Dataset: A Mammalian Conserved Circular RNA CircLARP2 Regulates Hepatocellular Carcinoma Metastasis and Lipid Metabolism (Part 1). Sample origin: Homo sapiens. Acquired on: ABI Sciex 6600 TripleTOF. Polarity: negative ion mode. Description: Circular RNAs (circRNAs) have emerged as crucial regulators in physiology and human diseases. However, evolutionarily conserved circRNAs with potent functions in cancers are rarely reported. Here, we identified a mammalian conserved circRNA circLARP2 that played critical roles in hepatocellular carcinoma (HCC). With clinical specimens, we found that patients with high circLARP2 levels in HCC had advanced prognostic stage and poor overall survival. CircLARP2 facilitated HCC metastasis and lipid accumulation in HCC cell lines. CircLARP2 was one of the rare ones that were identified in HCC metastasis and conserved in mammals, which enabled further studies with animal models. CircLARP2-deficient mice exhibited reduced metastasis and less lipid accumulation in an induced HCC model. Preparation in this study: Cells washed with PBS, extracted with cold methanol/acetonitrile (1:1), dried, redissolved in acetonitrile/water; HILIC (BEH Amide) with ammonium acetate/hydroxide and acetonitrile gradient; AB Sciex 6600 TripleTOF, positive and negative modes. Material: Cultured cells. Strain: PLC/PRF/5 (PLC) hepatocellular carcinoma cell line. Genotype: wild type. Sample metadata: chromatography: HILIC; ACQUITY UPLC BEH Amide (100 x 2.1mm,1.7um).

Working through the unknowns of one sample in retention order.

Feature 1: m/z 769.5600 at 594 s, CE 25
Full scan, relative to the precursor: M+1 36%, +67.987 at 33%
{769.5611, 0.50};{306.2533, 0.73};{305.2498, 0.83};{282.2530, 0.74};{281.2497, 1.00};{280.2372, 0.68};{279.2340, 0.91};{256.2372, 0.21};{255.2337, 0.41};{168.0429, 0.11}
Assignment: [M-H]- of PE 38:3, C43H80NO8P. The selected precursor is its M+1 isotope peak. (p = 0.90)

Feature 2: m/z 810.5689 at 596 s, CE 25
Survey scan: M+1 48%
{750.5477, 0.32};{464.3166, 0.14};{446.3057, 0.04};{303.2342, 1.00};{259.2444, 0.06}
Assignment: A weak lead: PC O-36:5, C44H80NO7P, [M+HCOO]-. (p = 0.54).
Annotated peaks: 750.5477 C43H77NO7P- (loss of C2H4O2) | 464.3166 C23H47NO6P- | 446.3057 C23H45NO5P- | 303.2342 C20H31O2- | 259.2444 C19H31-

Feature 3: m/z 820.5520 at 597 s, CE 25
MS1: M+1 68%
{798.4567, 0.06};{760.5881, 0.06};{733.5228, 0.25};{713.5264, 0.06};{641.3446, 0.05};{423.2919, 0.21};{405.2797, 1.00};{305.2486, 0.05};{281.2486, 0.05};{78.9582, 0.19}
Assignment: A weak lead: PS O-40:6, C46H80NO9P, [M-H]-. (p = 0.52).
Annotated peaks: 423.2919 C28H39O3- | 405.2797 C21H42O5P- | 305.2486 C20H33O2- | 281.2486 C18H33O2-

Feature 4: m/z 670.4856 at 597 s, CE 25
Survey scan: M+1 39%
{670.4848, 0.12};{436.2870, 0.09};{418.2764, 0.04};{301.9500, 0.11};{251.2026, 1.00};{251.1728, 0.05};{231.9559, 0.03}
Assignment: Probably PE O-32:3, C37H70NO7P, as [M-H]-. This scan alone may not settle the call. (p = 0.76).
Annotated peaks: 670.4848 precursor | 251.2026 C16H27O2-

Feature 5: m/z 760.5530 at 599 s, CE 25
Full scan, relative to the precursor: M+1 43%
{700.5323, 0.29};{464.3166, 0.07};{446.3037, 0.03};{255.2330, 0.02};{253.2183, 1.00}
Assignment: A weak lead: PC O-32:2, C40H78NO7P, [M+HCOO]-. (p = 0.56).
Annotated peaks: 700.5323 C39H75NO7P- (loss of C2H4O2) | 464.3166 C23H47NO6P- | 253.2183 C16H29O2-

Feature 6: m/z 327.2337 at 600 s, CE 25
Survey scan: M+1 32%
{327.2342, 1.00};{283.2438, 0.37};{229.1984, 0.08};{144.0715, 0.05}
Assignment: Tentative composition C22H31O2-. Possibly formed in the source. (p = 0.52).
Annotated peaks: 327.2342 precursor | 283.2438 C21H31- (loss of CO2)

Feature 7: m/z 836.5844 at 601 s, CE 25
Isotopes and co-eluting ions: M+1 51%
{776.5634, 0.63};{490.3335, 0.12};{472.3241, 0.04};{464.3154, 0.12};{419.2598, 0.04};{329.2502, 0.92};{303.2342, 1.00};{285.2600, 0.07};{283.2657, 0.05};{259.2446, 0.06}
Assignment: A weak lead: PC O-38:6, C46H82NO7P, [M+HCOO]-. (p = 0.53).
Annotated peaks: 776.5634 C45H79NO7P- (loss of C2H4O2) | 464.3154 C23H47NO6P- | 329.2502 C22H33O2- | 303.2342 C20H31O2- | 285.2600 C21H33- | 283.2657 C18H35O2- | 259.2446 C19H31-

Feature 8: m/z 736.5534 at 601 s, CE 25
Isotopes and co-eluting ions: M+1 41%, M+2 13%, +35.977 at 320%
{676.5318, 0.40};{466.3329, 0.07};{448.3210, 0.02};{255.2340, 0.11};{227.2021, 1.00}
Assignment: Probably PC O-30:0, C38H78NO7P, as [M+HCOO]-. (p = 0.71).
Annotated peaks: 676.5318 C37H75NO7P- (loss of C2H4O2) | 466.3329 C23H49NO6P- | 255.2340 C16H31O2- | 227.2021 C14H27O2-

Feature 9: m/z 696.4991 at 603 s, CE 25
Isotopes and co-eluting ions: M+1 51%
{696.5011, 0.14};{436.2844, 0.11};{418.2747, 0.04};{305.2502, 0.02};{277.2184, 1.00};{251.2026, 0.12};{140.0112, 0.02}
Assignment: C39H71NO7P-; most likely C39H72NO7P as [M-H]-. No structure assigned. (p = 1.00).
Annotated peaks: 696.5011 precursor | 436.2844 C21H43NO6P- | 418.2747 C21H41NO5P- | 277.2184 C18H29O2- | 251.2026 C16H27O2-

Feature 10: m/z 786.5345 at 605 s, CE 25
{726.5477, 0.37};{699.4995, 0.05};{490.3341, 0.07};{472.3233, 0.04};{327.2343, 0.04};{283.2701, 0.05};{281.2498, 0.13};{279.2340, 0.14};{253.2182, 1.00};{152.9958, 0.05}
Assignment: Tentative composition C42H77NO10P-. (p = 0.89) The spectrum may be mixed.
Annotated peaks: 699.4995 C39H72O8P- (loss of C3H5NO2) | 281.2498 C18H33O2- | 279.2340 C18H31O2- | 253.2182 C16H29O2- | 152.9958 C3H6O5P-

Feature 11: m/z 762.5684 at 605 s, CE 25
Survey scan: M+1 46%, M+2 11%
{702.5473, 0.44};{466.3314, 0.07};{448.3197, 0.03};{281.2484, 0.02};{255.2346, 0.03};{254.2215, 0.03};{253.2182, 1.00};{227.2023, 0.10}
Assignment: A weak lead: PC O-32:1, C40H80NO7P, [M+HCOO]-. (p = 0.67).
Annotated peaks: 702.5473 C39H77NO7P- (loss of C2H4O2) | 466.3314 C23H49NO6P- | 253.2182 C16H29O2- | 227.2023 C14H27O2-

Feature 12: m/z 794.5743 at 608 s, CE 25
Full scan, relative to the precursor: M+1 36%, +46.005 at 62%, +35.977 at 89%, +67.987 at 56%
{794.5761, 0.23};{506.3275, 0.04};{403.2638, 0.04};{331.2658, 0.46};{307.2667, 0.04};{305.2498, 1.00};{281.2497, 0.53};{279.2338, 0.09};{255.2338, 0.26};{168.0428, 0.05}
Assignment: C45H81NO8P-; most likely C45H82NO8P as [M-H]-. No structure assigned. (p = 0.90).
Annotated peaks: 794.5761 precursor | 506.3275 C25H49NO7P- | 403.2638 C21H40O5P- | 331.2658 C22H35O2- | 305.2498 C20H33O2- | 281.2497 C18H33O2- | 279.2338 C18H31O2- | 255.2338 C16H31O2- | 168.0428 C4H11NO4P-

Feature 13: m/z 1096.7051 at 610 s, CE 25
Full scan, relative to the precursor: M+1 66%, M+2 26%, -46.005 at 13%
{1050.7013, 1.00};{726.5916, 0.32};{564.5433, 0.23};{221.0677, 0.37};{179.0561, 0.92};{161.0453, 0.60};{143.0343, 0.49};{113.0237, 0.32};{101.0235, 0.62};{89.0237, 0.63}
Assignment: The ion is C55H102NO20-.

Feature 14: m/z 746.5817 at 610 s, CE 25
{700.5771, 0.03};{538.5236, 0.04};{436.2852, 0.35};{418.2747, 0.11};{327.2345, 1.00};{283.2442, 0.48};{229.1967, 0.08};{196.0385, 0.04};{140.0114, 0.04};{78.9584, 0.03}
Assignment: Tentative composition C41H80NO10-. (p = 0.69) The spectrum may be mixed.
Annotated peaks: 538.5236 C34H68NO3- | 327.2345 C22H31O2- | 283.2442 C21H31- | 229.1967 C17H25-

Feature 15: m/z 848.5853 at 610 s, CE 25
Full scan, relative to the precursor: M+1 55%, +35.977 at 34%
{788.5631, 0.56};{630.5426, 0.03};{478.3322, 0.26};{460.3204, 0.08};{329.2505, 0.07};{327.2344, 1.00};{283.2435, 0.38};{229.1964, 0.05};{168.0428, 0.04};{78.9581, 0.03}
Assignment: C48H83NO9P-; most likely C47H82NO7P as [M+HCOO]-. No structure assigned. (p = 0.95).
Annotated peaks: 788.5631 C46H79NO7P- (loss of C2H4O2) | 478.3322 C24H49NO6P- | 460.3204 C24H47NO5P- | 329.2505 C22H33O2- | 327.2344 C22H31O2- | 283.2435 C21H31- | 229.1964 C17H25-

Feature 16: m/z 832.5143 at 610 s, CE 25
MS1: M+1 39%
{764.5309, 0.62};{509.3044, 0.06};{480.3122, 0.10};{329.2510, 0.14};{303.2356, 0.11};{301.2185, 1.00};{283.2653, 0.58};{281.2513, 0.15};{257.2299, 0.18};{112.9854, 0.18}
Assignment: A weak lead: PE 38:5, C43H76NO8P, [M-H+HCOONa]-. This ion alone may not settle the call. (p = 0.60).
Annotated peaks: 301.2185 C20H29O2- | 283.2653 C18H35O2- | 112.9854 C2H2NaO4-

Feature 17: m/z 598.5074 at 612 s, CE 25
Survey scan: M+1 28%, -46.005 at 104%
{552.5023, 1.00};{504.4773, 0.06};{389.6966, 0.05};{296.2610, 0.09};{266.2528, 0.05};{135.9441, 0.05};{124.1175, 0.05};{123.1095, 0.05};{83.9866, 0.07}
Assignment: The ion is C35H68NO6-. This scan alone may not settle the call. (p = 0.97).
Annotated peaks: 552.5023 C34H66NO4- (loss of CH2O2) | 296.2610 C18H34NO2-

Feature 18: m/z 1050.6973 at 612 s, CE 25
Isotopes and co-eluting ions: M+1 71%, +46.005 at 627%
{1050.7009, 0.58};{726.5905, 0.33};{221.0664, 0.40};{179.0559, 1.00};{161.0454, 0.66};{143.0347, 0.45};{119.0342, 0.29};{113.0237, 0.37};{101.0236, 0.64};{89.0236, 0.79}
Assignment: Tentative composition C54H100NO18-. This ion alone may not settle the call. (p = 0.71).
Annotated peaks: 1050.7009 precursor | 726.5905 C42H80NO8- | 221.0664 C8H13O7- | 179.0559 C6H11O6- | 161.0454 C6H9O5- | 143.0347 C6H7O4-

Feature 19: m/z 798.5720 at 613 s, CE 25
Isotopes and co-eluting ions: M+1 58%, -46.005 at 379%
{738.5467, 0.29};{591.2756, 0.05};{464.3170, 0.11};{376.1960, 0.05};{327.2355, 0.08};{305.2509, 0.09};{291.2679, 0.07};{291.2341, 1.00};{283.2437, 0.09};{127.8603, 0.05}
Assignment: Tentative composition C44H81NO9P-. (p = 0.44).
Annotated peaks: 738.5467 C42H77NO7P- (loss of C2H4O2) | 464.3170 C23H47NO6P- | 291.2341 C19H31O2- | 283.2437 C21H31-

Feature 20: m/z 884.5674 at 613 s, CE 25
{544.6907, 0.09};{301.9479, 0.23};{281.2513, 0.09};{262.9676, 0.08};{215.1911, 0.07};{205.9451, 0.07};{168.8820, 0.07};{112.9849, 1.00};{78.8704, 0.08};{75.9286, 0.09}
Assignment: Tentative composition C45H84NNaO12P-. This ion alone may not settle the call.

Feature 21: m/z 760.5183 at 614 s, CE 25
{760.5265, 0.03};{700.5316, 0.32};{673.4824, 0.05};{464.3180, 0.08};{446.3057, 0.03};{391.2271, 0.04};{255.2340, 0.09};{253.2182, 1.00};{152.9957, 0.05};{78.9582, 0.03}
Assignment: Tentative composition C40H75NO10P-. This ion alone may not settle the call. (p = 0.74) The spectrum may be mixed.
Annotated peaks: 673.4824 C37H70O8P- (loss of C3H5NO2) | 255.2340 C16H31O2- | 253.2182 C16H29O2- | 152.9957 C3H6O5P-

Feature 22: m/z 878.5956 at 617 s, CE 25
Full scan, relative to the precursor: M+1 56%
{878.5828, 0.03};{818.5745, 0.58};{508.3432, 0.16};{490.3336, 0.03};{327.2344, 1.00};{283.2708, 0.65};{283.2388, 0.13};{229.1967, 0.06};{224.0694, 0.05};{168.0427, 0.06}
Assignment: A weak lead: PC 40:6, C48H84NO8P, [M+HCOO]-. (p = 0.54).
Annotated peaks: 818.5745 C47H81NO8P- (loss of C2H4O2) | 508.3432 C25H51NO7P- | 327.2344 C22H31O2- | 229.1967 C17H25- | 224.0694 C7H15NO5P- | 168.0427 C4H11NO4P-

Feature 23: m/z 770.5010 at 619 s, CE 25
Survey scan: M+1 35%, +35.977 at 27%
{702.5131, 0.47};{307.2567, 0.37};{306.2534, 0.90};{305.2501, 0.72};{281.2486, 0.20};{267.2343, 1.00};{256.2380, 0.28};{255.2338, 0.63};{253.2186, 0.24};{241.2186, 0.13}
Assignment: Tentative composition C41H73NO10P-. Class: Glycerophospholipids. (p = 0.62).
Annotated peaks: 305.2501 C20H33O2- | 281.2486 C18H33O2- | 267.2343 C17H31O2- | 255.2338 C16H31O2- | 253.2186 C16H29O2- | 241.2186 C15H29O2-

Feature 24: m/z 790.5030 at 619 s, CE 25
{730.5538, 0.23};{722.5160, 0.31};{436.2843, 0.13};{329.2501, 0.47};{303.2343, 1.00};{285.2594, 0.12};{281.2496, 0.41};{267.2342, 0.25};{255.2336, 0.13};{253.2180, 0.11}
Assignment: Probably PE O-36:5, C41H74NO7P, as [M-H+HCOONa]-. This ion alone may not settle the call. (p = 0.90) The spectrum may be mixed.
Annotated peaks: 722.5160 C41H73NO7P- (loss of CHNaO2) | 329.2501 C22H33O2- | 303.2343 C20H31O2- | 285.2594 C21H33- | 281.2496 C18H33O2- | 267.2342 C17H31O2- | 255.2336 C16H31O2- | 253.2180 C16H29O2-

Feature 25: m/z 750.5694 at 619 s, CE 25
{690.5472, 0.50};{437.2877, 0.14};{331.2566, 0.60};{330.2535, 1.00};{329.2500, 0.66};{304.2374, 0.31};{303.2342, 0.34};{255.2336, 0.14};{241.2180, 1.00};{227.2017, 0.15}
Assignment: A weak lead: PC O-31:0, C39H80NO7P, [M+HCOO]-. (p = 0.52) The spectrum may be mixed.
Annotated peaks: 690.5472 C38H77NO7P- (loss of C2H4O2) | 329.2500 C22H33O2- | 303.2342 C20H31O2- | 255.2336 C16H31O2- | 241.2180 C15H29O2- | 227.2017 C14H27O2-

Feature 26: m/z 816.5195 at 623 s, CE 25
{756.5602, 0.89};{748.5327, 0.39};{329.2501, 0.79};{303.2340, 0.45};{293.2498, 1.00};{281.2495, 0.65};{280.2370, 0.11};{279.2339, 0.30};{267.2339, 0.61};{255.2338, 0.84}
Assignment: Probably PE O-38:6, C43H76NO7P, as [M-H+HCOONa]-. This ion alone may not settle the call. (p = 0.90) The spectrum may be mixed.
Annotated peaks: 748.5327 C43H75NO7P- (loss of CHNaO2) | 329.2501 C22H33O2- | 303.2340 C20H31O2- | 293.2498 C19H33O2- | 281.2495 C18H33O2- | 279.2339 C18H31O2- | 267.2339 C17H31O2- | 255.2338 C16H31O2-

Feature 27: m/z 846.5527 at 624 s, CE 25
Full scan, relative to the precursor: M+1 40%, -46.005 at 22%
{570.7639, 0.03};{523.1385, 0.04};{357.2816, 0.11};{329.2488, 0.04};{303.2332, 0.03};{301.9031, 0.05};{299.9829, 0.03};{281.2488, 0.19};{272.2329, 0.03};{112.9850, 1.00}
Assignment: Tentative composition C44H81NO12P-. This ion alone may not settle the call. Much of the strong signal is not assigned to this ion.

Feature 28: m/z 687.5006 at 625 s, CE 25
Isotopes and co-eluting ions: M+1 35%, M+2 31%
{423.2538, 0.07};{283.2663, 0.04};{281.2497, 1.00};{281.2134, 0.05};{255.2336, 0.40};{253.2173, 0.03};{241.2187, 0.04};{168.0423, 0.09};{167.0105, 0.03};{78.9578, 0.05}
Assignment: [M-H]- of C38H73O8P; a weak lead is CCCCCCC=CCCCCCCCCCC(=O)OC(COC(=O)CCCCCCCCCCCCCCC)COP(=O)(O)OC or something close to it. (p = 0.57).
Annotated peaks: 423.2538 C20H40O7P- | 281.2497 C18H33O2- | 281.2134 C17H29O3- | 255.2336 C16H31O2-
Structure candidates for C38H73O8P [M-H]-, most likely first: CCCCCCC=CCCCCCCCCCC(=O)OC(COC(=O)CCCCCCCCCCCCCCC)COP(=O)(O)OC: 0.57 | CCCCCCCCC=CCCCCCCCC(=O)OCC(COP(=O)(O)OC)OC(=O)CCCCCCCCCCCCCCC (in silico): 0.05 | something else: 0.38

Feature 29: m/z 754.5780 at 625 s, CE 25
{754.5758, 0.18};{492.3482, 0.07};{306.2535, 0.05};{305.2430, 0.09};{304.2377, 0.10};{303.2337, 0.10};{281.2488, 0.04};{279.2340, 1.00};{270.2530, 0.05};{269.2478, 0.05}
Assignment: Tentative composition C43H81NO7P-. (p = 0.69) The spectrum may be mixed.
Annotated peaks: 754.5758 precursor | 492.3482 C25H51NO6P- | 303.2337 C20H31O2- | 279.2340 C18H31O2-

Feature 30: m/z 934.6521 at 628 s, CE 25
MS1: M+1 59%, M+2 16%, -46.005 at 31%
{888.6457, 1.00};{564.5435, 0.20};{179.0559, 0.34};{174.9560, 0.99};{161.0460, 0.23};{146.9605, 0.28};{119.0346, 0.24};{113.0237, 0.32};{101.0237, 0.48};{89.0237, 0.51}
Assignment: The ion is C49H92NO15-.

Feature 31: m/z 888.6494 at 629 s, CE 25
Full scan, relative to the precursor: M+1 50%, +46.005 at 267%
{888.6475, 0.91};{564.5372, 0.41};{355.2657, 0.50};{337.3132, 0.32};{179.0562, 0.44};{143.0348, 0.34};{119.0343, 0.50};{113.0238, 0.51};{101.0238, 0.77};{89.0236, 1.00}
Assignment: Tentative composition C48H90NO13-. (p = 0.80).
Annotated peaks: 888.6475 precursor | 564.5372 C36H70NO3- | 355.2657 C24H35O2- | 337.3132 C22H41O2- | 179.0562 C6H11O6- | 143.0348 C6H7O4- | 101.0238 C4H5O3-

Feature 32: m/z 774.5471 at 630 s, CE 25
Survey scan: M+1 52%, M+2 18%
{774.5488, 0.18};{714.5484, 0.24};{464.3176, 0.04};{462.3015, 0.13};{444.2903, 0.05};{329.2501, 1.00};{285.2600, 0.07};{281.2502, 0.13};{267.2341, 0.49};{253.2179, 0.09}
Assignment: Probably PE O-40:7, C45H78NO7P, as [M-H]-. (p = 0.80).
Annotated peaks: 774.5488 precursor | 464.3176 C30H42NO3- | 462.3015 C23H45NO6P- | 444.2903 C23H43NO5P- | 329.2501 C22H33O2- | 285.2600 C21H33- | 281.2502 C18H33O2- | 267.2341 C17H31O2- | 253.2179 C16H29O2-

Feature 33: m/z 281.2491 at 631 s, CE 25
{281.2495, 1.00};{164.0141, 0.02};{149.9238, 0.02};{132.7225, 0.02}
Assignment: The ion is C18H33O2-. This scan alone may not settle the call.

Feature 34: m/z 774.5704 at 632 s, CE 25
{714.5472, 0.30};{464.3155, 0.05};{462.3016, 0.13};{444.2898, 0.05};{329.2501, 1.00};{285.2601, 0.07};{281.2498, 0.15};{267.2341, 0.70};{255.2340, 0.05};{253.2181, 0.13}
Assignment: Precursor loses C2H4O2 to 714.5472. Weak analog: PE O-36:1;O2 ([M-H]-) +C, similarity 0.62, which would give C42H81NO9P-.
